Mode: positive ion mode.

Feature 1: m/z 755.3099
115.0554 4
133.0668 7
165.0676 5
169.1012 6 C13H13+
184.0772 4
213.1673 4
219.0571 4
219.1152 5
232.8901 4
236.9182 4
253.1593 15 C18H21O+
292.1656 4
310.2183 7
313.1807 7 C20H25O3+
337.1187 4
345.2264 4 C18H33O6+
436.2723 5
445.2357 4
455.2048 6 C24H32NaO7+
515.2166 7
553.8418 4
575.2504 6
623.0795 5
635.2652 15
695.2838 24 C32H48NaO15+ loss of C2H4O2
696.2925 10 C32H49NaO15+•
753.4451 5
755.3119 100 C34H52NaO17+ (precursor)
Composition C34H52NaO17+; not identified further. This scan alone may not settle the call. Estimated probability 0.91. Retention 4.7 min.

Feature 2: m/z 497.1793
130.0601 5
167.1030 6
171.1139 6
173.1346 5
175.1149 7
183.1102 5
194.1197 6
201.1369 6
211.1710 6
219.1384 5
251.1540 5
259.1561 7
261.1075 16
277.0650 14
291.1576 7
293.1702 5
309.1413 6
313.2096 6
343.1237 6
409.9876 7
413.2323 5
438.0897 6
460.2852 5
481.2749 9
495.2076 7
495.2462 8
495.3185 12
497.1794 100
Best ion formula, uncertain: C25H30NaO9+. This scan alone may not settle the call. Retention 4.9 min.

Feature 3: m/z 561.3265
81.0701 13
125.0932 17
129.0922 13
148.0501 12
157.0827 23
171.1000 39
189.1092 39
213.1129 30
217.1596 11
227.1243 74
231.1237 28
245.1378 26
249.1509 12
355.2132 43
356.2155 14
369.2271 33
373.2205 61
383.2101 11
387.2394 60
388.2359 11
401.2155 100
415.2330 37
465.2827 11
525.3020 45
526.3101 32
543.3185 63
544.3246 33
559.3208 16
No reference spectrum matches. Formula: undetermined. By mass alone: 81.0701 C6H9+. Retention 4.8 min.

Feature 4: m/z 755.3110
121.9609 3
141.0689 4 C11H9+
155.0871 4
166.0770 3 C13H10+•
167.0868 4
170.1107 3
171.1223 3
253.1617 8
313.1763 7 C18H26NaO3+
374.2057 4 C20H31NaO5+•
395.1982 4
396.1945 3 C24H28O5+•
397.1952 3 C31H25+
404.3253 3
410.2383 3
411.1585 4
455.2045 3 C24H32NaO7+
525.1772 3 C19H34NaO15+
575.2453 4 C28H40NaO11+
635.2704 14 C32H43O13+
636.2578 4 C26H45NaO16+•
657.5062 3
665.4154 3
695.2952 16
696.2932 9 C32H49NaO15+•
714.8486 3
753.3701 6
755.3108 100 C34H52NaO17+ (precursor)
Composition C34H52NaO17+; not identified further. This scan alone may not settle the call. Estimated probability 0.90. Retention 4.8 min.

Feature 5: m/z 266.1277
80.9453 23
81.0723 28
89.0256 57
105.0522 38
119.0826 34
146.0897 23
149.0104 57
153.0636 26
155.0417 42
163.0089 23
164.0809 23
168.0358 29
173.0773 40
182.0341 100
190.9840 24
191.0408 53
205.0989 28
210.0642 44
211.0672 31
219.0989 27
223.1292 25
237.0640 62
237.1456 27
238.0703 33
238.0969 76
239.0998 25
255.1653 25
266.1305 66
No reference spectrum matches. Formula: undetermined. Losses from the precursor: C2H4 to 238.0969, C4H8 to 210.0642. Retention 4.7 min.

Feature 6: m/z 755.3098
80.9937 3 C2H2NaO2+
145.1032 5
147.0821 3
167.0856 6 C13H11+
169.0674 3
183.1193 5
193.1021 4
195.1152 12
196.1212 3
253.1675 6
313.1705 3
314.1916 5
337.0984 4
365.1864 3
395.1732 3
437.1918 3 C24H30NaO6+
445.1871 3 C24H29O8+
455.2137 4 C19H35O12+
515.2181 4
575.2513 9
635.2681 13
636.2675 3
695.2097 4
695.2872 20 C32H48NaO15+ loss of C2H4O2
696.2807 13
697.2972 3
753.2960 3
755.3109 100 C34H52NaO17+ (precursor)
Composition C34H52NaO17+; not identified further. This scan alone may not settle the call. Estimated probability 0.90. Retention 4.8 min.

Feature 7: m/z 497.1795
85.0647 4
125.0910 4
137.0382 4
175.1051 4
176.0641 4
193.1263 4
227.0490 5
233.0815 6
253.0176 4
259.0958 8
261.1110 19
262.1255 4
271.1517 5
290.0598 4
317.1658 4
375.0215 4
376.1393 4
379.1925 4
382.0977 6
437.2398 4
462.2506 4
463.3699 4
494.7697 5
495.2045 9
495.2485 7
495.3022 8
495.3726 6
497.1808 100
Best ion formula, uncertain: C25H30NaO9+. This scan alone may not settle the call. Retention 4.8 min.

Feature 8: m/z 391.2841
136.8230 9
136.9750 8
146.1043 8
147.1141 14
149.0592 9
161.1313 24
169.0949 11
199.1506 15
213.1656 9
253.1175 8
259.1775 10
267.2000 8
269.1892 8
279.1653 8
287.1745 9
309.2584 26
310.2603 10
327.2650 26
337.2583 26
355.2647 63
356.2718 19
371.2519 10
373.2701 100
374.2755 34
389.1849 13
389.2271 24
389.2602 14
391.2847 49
Composition C24H39O4+; not identified further. Retention 4.7 min.

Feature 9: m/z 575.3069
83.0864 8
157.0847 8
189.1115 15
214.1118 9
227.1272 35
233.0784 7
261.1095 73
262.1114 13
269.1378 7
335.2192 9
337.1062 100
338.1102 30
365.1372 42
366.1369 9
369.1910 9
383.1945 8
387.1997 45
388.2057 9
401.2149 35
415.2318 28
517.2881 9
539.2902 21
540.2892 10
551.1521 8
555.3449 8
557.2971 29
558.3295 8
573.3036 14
Best ion formula, uncertain: C28H47O12+. This scan alone may not settle the call. Much of the strong signal is not assigned to this ion. Retention 4.7 min.

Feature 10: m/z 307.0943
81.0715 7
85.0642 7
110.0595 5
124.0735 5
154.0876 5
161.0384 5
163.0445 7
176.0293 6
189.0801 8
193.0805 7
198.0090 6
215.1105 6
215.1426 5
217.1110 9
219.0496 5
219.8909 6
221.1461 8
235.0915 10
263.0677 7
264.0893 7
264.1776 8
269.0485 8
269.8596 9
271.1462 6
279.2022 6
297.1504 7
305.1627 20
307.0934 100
Best ion formula, uncertain: C17H16NaO4+. This scan alone may not settle the call. Retention 4.8 min.

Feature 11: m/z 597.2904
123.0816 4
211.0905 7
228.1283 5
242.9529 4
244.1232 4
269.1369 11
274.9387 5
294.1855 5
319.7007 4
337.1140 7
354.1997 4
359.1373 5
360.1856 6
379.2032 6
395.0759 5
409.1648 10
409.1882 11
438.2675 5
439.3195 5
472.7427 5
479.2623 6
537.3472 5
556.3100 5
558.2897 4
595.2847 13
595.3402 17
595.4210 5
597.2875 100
Best ion formula, uncertain: C28H46NaO12+. Another ion of the same compound would help confirm this. Retention 4.7 min.

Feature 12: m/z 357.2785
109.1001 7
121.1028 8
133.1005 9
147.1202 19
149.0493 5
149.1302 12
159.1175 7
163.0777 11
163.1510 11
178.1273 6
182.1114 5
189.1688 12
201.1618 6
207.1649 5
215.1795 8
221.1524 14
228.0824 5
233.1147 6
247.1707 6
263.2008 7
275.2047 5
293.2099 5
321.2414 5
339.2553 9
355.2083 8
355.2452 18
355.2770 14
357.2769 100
Best ion formula, uncertain: C24H37O2+. Retention 4.7 min.

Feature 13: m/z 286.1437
115.0547 13 C9H7+
135.0435 16 C8H7O2+
143.0464 12
150.0942 3
171.0441 17 C11H7O2+
173.0599 8 C11H9O2+
201.0192 3
201.0545 73 C12H9O3+ loss of C5H11N
202.0587 16
286.1444 100 C17H20NO3+ (precursor)
Composition C17H20NO3+; not identified further. Class: Benzodioxoles. This scan alone may not settle the call. Estimated probability 0.98. Retention 4.8 min.

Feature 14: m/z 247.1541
89.0229 100 C3H5O3+
90.0282 4
117.0193 14
135.0230 6
145.0858 15 C7H13O3+
155.0706 8
173.0797 14 C8H13O4+ loss of C4H10O
191.0927 8
Likely formula C12H22O5 ([M+H]+, ion C12H23O5+). This scan alone may not settle the call. Estimated probability 0.93. Retention 4.7 min.
Chance of each structure for C12H22O5 [M+H]+: dibutyl (s)-malate, CCCCOC(=O)CC(O)C(=O)OCCCC 0.17; butyl 2-(2-butoxy-2-oxoethoxy)acetate, CCCCOC(=O)COCC(=O)OCCCC 0.05; none of these 0.78

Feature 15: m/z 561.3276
83.0862 22 C6H11+
111.0808 14 C7H11O+
157.0853 30 C8H13O3+
171.1023 27 C9H15O3+
189.1128 57 C9H17O4+
213.1121 52 C11H17O4+
214.1185 15
215.1201 13
227.1277 50 C12H19O4+
228.1320 17
231.1228 14 C11H19O5+
245.1365 34
355.2067 31
356.2177 15 C19H32O6+•
369.2278 25 C20H33O6+
373.2199 53 C19H33O7+
374.2223 26
387.2362 31 C20H35O7+
401.2132 61
415.2351 21
525.3098 22
526.3060 14
543.3154 100 C28H47O10+ loss of H2O
544.3221 26 C28H48O10+•
545.3221 24
559.2777 21
559.3367 13
561.3341 46
Best ion formula, uncertain: C28H49O11+. Retention 4.8 min.

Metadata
Source: Homo sapiens
Mass spectrometer: maXis
This injection: material: feces
Data set: Danone fermentation study
Tags: fecal, fermentation, fermented foods
